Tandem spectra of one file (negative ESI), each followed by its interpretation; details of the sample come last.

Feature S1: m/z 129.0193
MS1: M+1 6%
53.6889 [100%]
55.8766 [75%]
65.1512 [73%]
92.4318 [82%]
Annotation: Best ion formula, uncertain: C5H5O4-. May be an in-source fragment. Retention time: 454 s. Collision energy 40.

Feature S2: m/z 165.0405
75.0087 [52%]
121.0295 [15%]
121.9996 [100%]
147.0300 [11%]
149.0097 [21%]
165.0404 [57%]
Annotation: Composition C5H9O6-; not identified further. The spectrum may be mixed. Retention time: 454 s. Collision energy 40.

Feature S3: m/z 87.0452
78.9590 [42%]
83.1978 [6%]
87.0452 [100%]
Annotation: Best ion formula, uncertain: C4H7O2-. Another ion of the same compound would help confirm this. Retention time: 454 s. Collision energy 40.

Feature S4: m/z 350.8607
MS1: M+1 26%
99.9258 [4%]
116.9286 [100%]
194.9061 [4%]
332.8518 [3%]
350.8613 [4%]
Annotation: Reads as inorganic or metal-containing ion. Retention time: 454 s. Collision energy 40.

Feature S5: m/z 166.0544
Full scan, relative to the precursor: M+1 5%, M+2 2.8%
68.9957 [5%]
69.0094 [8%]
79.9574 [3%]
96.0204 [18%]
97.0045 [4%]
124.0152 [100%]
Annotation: Best ion formula, uncertain: C5H12NO3S-. A better scan would help confirm this. Some main peaks are unassigned, so the spectrum may be mixed. Retention time: 455 s. Collision energy 40.

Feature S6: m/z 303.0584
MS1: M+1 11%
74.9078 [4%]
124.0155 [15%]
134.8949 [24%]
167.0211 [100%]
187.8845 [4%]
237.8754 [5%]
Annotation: Candidate ion formulas, none certain: C9H11N4O8- (score 0.89, explains 55%). If right, neutral C9H12N4O8, [M-H]-. Assuming C9H11N4O8-: fragments: 167.0211 C5H3N4O3-, 124.0155 C4H2N3O2-. Retention time: 455 s. Collision energy 40.

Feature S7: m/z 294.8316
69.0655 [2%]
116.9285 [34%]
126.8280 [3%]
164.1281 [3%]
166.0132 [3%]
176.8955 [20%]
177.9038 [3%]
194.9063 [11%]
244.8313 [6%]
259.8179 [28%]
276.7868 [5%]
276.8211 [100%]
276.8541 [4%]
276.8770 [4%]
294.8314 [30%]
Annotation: Reads as inorganic or metal-containing ion. Retention time: 455 s. Collision energy 40.

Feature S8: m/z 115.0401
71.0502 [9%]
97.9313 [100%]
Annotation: Ion C5H7O3-, likely [M-H]- of C5H8O3; structure open. The spectrum may be mixed. Retention time: 455 s. Collision energy 40.

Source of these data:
Acquired on: Thermo Q Exactive HF-X Orbitrap
Preparation in this study: Serum extracted with 10 volumes ice-cold 80% methanol with 13C6-hippuric acid internal standard; HILIC (SeQuant ZIC-pHILIC) LC-MS on Q Exactive HF-X, full MS with polarity switching; pooled QC with data-dependent MS/MS.
Study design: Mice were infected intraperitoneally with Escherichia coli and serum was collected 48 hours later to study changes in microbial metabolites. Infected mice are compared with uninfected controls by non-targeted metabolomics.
Sample: method: negative ion data-dependent MS/MS; run type: pooled QC; chromatography: HILIC; SeQuant ZIC- pHILIC (150 x 2.1mm,5um); material: Blood (serum)
Dataset: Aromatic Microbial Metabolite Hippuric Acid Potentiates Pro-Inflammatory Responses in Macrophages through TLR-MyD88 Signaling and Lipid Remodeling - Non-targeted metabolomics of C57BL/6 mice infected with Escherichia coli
